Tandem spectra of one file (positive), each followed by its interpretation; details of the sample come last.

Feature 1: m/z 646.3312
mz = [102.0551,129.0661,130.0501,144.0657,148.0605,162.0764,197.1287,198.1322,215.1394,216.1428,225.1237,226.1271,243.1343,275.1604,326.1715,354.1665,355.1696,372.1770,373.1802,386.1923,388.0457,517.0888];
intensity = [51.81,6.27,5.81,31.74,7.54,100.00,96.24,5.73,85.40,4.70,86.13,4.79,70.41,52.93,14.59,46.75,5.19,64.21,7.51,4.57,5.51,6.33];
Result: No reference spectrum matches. Formula: undetermined. Low-mass fragments fit 144.0657 C6H10NO3+, 130.0501 C5H8NO3+, 129.0661 C5H9N2O2+, 102.0551 C4H8NO2+. Observed at 3.1 min.

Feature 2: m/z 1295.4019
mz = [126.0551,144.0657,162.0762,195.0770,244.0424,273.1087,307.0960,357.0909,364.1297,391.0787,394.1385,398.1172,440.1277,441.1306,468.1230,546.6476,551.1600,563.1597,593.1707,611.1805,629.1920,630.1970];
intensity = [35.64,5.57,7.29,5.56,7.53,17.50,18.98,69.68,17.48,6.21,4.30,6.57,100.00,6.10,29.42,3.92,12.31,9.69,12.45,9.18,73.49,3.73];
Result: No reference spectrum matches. Formula: undetermined. Low-mass fragments fit 144.0657 C6H10NO3+, 126.0551 C6H8NO2+. Observed at 3.1 min.

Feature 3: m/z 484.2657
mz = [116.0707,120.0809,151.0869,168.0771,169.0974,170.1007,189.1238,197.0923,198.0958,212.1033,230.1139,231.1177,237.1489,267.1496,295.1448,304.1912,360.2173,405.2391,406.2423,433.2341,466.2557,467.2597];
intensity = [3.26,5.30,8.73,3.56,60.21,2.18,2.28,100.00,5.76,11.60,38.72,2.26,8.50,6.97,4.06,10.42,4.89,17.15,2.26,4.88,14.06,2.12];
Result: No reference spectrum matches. Formula: undetermined. Neutral losses: H2O to 466.2557. Low-mass fragments fit 151.0869 C8H11N2O+, 120.0809 C8H10N+. Observed at 3.1 min.

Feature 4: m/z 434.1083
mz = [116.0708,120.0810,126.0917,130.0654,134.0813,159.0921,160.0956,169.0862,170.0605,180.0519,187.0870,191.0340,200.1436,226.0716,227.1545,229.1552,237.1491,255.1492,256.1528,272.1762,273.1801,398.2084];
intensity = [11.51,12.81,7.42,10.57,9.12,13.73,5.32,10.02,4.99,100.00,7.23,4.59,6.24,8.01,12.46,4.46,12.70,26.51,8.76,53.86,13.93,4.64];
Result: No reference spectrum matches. Formula: undetermined. Low-mass fragments fit 159.0921 C10H11N2+, 134.0813 C5H12NO3+, 130.0654 C9H8N+, 126.0917 C7H12NO+, 120.0810 C8H10N+, 116.0708 C5H10NO2+. Observed at 3.1 min.

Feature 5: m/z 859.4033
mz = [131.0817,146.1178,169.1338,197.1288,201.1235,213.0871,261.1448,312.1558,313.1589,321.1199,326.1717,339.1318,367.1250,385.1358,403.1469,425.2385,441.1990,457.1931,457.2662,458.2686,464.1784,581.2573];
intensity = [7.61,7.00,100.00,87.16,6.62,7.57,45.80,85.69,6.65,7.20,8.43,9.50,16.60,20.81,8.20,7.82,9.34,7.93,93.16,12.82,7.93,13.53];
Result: Best ion formula, uncertain: C48H55N6O9+. (p = 0.57). Observed at 3.2 min.
Fragment ions: 581.2573 C37H33N4O3+; 441.1990 C19H29N4O8+; 425.2385 C20H33N4O6+; 385.1358 C15H21N4O8+; 326.1717 C15H24N3O5+; 321.1199 C14H17N4O5+; 312.1558 C14H22N3O5+; 213.0871 C9H13N2O4+; 201.1235 C9H17N2O3+; 197.1288 C10H17N2O2+; 169.1338 C9H17N2O+; 146.1178 C7H16NO2+; 131.0817 C5H11N2O2+

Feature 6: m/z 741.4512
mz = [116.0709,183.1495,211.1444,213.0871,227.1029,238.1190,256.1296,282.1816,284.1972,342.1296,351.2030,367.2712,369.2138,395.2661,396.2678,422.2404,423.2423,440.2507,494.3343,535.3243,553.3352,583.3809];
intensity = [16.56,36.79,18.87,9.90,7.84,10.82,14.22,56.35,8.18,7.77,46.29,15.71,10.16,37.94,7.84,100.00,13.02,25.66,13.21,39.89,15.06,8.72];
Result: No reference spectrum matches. Formula: undetermined. Low-mass fragments fit 116.0709 C5H10NO2+. Observed at 3.2 min.

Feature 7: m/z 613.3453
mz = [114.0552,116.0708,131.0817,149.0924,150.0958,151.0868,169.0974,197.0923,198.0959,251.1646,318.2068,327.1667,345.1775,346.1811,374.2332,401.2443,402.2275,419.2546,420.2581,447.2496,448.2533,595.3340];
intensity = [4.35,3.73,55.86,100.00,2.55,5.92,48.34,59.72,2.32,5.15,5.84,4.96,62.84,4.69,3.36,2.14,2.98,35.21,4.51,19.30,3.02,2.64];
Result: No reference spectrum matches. Candidate ion formulas, none certain: C34H49N2O8+ (score 0.09, explains 96%); C29H49N4O10+ (score 0.08, explains 98%). Low-mass fragments fit 151.0868 C8H11N2O+, 131.0817 C5H11N2O2+. Observed at 3.3 min.

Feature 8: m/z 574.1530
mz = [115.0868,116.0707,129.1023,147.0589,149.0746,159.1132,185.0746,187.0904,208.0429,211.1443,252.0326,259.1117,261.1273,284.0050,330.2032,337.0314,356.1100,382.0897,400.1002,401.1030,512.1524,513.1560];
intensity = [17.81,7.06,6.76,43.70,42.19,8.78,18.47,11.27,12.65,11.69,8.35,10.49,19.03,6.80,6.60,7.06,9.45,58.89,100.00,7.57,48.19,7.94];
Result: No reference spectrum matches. Candidate ion formulas, none certain: C19H32N3O15S+ (score 0.11, explains 100%). Low-mass fragments fit 129.1023 C6H13N2O+, 116.0707 C5H10NO2+, 115.0868 C5H11N2O+. Observed at 3.3 min.

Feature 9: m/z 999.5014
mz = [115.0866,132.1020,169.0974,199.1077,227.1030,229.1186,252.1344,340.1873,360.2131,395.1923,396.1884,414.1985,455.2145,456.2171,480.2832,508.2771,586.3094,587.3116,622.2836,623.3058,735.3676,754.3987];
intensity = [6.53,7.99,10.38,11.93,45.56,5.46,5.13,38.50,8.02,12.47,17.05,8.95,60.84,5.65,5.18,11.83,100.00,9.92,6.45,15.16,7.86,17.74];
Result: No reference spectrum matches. Formula: undetermined. Low-mass fragments fit 132.1020 C6H14NO2+, 115.0866 C5H11N2O+. Observed at 3.4 min.

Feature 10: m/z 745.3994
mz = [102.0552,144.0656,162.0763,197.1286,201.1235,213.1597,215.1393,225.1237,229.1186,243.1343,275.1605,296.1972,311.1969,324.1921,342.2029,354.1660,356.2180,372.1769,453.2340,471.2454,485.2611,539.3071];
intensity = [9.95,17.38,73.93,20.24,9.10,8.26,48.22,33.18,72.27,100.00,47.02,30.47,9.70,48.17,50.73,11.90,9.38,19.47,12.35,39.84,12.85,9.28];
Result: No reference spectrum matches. Formula: undetermined. Low-mass fragments fit 144.0656 C6H10NO3+, 102.0552 C4H8NO2+. Observed at 3.4 min.

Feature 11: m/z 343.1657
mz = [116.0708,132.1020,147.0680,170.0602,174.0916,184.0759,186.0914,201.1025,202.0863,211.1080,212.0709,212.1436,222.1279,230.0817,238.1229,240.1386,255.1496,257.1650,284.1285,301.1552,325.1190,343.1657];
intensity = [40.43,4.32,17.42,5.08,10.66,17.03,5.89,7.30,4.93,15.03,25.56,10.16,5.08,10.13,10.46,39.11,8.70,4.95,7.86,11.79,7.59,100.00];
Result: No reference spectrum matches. Candidate ion formulas, none certain: C19H23N2O4+ (score 0.72, explains 96%). If right, neutral C19H22N2O4, [M+H]+. Assuming C19H23N2O4+: fragments: 301.1552 C17H21N2O3+, 284.1285 C17H18NO3+, 257.1650 C16H21N2O+, 255.1496 C16H19N2O+, 240.1386 C16H18NO+, 238.1229 C16H16NO+, 230.0817 C13H12NO3+, 222.1279 C16H16N+, 212.1436 C15H18N+, 212.0709 C13H10NO2+, 211.1080 C10H15N2O3+, 202.0863 C12H12NO2+, 201.1025 C12H13N2O+, 186.0914 C12H12NO+, 184.0759 C12H10NO+, 174.0916 C11H12NO+, 170.0602 C11H8NO+, 132.1020 C6H14NO2+, 116.0708 C5H10NO2+. Neutral losses: C2H2O to 301.1552, C3H2O3 to 257.1650. Observed at 3.4 min.

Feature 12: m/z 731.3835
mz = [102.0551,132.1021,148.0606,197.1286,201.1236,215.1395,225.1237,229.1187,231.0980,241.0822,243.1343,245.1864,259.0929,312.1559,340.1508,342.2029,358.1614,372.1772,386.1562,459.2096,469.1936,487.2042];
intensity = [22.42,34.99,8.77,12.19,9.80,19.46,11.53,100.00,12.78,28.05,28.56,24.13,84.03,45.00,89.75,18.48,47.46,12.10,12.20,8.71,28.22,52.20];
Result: Best ion formula, uncertain: C32H55N6O13+. (p = 0.57). Observed at 3.5 min.
Chance of each structure for C32H54N6O13 [M+H]+: CC(C)CC(NC(=O)C(CCC(=O)O)NC(=O)C(CC(C)C)NC(=O)C(CCC(=O)O)NC(=O)C(CC(C)C)NC(=O)C(N)CC(=O)O)C(=O)O: 0.13; CC(C)CC(NC(=O)C(CC(C)C)NC(=O)C(CCC(=O)O)NC(=O)C(CCC(=O)O)NC(=O)C(N)C(C)C)C(=O)NC(CCC(=O)O)C(=O)O: 0.04; something else: 0.83
Fragment ions: 487.2042 C20H31N4O10+; 386.1562 C16H24N3O8+; 372.1772 C16H26N3O7+; 358.1614 C15H24N3O7+; 342.2029 C16H28N3O5+; 340.1508 C15H22N3O6+; 312.1559 C14H22N3O5+; 245.1864 C12H25N2O3+; 225.1237 C11H17N2O3+; 215.1395 C10H19N2O3+; 201.1236 C9H17N2O3+; 197.1286 C10H17N2O2+; 148.0606 C5H10NO4+; 132.1021 C6H14NO2+; 102.0551 C4H8NO2+

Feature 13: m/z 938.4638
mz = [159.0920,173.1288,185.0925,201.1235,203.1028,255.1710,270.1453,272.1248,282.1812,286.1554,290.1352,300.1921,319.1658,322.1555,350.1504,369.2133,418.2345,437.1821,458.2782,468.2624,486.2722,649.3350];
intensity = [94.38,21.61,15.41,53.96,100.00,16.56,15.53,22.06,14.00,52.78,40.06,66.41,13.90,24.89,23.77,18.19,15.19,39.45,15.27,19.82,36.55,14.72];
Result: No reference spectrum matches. Formula: undetermined. Low-mass fragments fit 159.0920 C10H11N2+. Observed at 3.5 min.

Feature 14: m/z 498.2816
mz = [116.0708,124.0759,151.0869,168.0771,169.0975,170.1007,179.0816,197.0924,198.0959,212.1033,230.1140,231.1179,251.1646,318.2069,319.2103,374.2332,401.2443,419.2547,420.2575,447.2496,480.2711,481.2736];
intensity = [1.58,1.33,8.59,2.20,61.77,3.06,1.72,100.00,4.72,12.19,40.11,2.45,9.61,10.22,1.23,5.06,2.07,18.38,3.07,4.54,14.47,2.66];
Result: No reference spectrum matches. Candidate ion formulas, none certain: C24H40N3O8+ (score 0.65, explains 91%). If right, neutral C24H39N3O8, [M+H]+. Assuming C24H40N3O8+: fragments: 480.2711 C24H38N3O7+, 419.2547 C23H35N2O5+, 374.2332 C22H32NO4+, 318.2069 C19H28NO3+, 251.1646 C15H23O3+, 230.1140 C9H16N3O4+, 212.1033 C9H14N3O3+, 197.0924 C9H13N2O3+, 169.0975 C8H13N2O2+, 151.0869 C8H11N2O+. Neutral losses: H2O to 480.2711. Observed at 3.5 min.

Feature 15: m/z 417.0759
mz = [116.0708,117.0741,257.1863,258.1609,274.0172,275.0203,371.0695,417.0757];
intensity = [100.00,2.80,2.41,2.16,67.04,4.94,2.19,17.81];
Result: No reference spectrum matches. Candidate ion formulas, none certain: C19H17N2O7S+ (score 0.48, explains 89%). Low-mass fragments fit 116.0708 C5H10NO2+. Observed at 3.6 min.

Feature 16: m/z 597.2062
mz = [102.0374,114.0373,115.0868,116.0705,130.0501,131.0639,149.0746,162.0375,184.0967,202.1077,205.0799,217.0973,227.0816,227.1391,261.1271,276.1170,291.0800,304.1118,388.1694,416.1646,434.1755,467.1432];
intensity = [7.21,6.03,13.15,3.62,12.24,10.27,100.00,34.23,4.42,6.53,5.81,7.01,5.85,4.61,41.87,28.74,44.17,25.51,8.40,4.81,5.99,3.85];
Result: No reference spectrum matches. Candidate ion formulas, none certain: C34H33N2O6S+ (score 0.18, explains 100%). Low-mass fragments fit 130.0501 C5H8NO3+, 115.0868 C5H11N2O+. Observed at 3.7 min.

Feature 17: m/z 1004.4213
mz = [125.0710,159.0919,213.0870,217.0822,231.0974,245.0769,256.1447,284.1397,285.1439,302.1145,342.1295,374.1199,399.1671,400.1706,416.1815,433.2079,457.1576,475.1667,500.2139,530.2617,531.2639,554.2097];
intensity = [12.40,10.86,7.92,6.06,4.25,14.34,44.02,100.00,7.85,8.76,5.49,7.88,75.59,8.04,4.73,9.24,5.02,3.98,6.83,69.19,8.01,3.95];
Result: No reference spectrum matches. Formula: undetermined. Low-mass fragments fit 159.0919 C10H11N2+, 125.0710 C6H9N2O+. Observed at 3.7 min.

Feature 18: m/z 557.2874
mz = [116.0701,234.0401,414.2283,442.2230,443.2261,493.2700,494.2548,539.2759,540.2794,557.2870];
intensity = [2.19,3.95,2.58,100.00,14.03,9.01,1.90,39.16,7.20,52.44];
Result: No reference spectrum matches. Candidate ion formulas, none certain: C27H45N2O8S+ (score 0.13, explains 92%). Neutral losses: H2O to 539.2759. Observed at 3.8 min.

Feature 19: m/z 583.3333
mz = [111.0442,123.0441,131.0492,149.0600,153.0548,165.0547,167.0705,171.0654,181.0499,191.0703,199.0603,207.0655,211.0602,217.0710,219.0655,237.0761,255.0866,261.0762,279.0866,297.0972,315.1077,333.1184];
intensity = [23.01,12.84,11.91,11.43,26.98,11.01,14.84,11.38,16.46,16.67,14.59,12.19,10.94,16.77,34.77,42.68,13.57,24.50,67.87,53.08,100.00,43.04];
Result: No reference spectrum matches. Candidate ion formulas, none certain: C28H47N4O9+ (score 0.13, explains 100%). Low-mass fragments fit 153.0548 C8H9O3+, 123.0441 C7H7O2+, 111.0442 C6H7O2+. Observed at 4.1 min.

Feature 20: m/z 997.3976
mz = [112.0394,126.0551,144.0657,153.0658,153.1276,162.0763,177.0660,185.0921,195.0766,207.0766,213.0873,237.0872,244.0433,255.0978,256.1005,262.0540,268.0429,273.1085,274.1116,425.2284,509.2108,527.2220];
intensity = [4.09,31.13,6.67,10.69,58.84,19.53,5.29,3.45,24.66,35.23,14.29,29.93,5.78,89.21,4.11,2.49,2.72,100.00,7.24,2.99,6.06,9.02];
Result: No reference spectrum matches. Formula: undetermined. Low-mass fragments fit 153.1276 C10H17O+, 144.0657 C6H10NO3+, 126.0551 C6H8NO2+. Observed at 4.7 min.

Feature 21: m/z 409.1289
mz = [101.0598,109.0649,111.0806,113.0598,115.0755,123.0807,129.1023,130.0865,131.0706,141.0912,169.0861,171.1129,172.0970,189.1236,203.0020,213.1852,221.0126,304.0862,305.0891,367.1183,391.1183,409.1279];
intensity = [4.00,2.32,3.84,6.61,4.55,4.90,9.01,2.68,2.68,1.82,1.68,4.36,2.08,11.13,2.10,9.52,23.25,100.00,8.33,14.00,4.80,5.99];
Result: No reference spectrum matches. Candidate ion formulas, none certain: C15H25N2O9S+ (score 0.17, explains 100%); C16H21N6O5S+ (score 0.08, explains 94%). Neutral losses: C2H2O to 367.1183. Low-mass fragments fit 129.1023 C6H13N2O+, 113.0598 C6H9O2+. Observed at 4.8 min.

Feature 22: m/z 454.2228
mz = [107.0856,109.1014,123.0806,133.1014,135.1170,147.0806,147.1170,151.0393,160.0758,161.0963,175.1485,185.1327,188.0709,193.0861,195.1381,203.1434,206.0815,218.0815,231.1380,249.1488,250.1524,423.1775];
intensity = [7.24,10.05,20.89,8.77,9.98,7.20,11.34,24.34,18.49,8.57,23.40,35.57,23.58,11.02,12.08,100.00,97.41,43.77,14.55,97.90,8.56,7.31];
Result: Best ion formula, uncertain: C26H32NO6+. (p = 0.61). Observed at 5.2 min.
Fragment ions: 249.1488 C15H21O3+; 231.1380 C15H19O2+; 218.0815 C12H12NO3+; 206.0815 C11H12NO3+; 203.1434 C14H19O+; 195.1381 C12H19O2+; 193.0861 C11H13O3+; 188.0709 C11H10NO2+; 185.1327 C14H17+; 175.1485 C13H19+; 161.0963 C11H13O+; 160.0758 C10H10NO+; 151.0393 C8H7O3+; 147.1170 C11H15+; 147.0806 C10H11O+; 135.1170 C10H15+; 133.1014 C10H13+; 123.0806 C8H11O+; 109.1014 C8H13+; 107.0856 C8H11+

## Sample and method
Sample origin: Streptomyces sp.
Mass spectrometer: Q Exactive
Preparation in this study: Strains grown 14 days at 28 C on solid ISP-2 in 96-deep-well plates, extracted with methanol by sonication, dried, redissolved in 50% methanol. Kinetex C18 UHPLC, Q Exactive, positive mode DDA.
Extract: methanol
Material: culture extract
Time: 14 days
Method: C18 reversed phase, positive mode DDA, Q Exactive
Medium: ISP-2 agar
Title: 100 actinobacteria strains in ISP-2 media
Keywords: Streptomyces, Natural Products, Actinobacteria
